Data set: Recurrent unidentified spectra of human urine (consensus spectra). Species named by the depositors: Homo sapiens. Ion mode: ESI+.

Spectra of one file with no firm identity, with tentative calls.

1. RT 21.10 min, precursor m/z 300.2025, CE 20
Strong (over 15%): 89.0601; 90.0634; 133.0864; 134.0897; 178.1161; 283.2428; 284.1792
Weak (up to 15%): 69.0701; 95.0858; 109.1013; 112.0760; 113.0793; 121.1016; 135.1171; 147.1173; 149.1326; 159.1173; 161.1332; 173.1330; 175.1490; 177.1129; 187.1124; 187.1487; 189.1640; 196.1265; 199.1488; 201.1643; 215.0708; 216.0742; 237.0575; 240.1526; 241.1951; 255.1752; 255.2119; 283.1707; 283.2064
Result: Ion formula C12H30NO7+; adduct and structure open. Some main peaks are unassigned, so the spectrum may be mixed.

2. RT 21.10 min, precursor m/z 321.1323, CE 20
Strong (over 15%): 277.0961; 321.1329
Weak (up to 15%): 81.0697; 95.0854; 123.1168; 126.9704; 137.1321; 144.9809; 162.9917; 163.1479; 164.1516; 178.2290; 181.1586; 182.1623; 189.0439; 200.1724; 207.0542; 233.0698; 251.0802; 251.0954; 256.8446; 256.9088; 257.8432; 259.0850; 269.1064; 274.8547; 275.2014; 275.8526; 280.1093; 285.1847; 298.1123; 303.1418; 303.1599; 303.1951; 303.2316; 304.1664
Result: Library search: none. Formula: undetermined. Small ions: 163.1479 C12H19+, 123.1168 C9H15+, 95.0854 C7H11+, 81.0697 C6H9+.

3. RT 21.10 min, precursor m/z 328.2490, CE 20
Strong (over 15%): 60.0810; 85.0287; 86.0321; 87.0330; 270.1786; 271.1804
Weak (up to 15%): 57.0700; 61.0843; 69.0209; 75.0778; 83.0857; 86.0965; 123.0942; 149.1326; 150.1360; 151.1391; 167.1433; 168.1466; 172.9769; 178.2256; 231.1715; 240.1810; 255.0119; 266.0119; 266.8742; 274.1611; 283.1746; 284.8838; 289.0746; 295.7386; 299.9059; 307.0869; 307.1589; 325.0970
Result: C18H34NO4+; most likely C18H33NO4 as [M+H]+. No structure assigned.
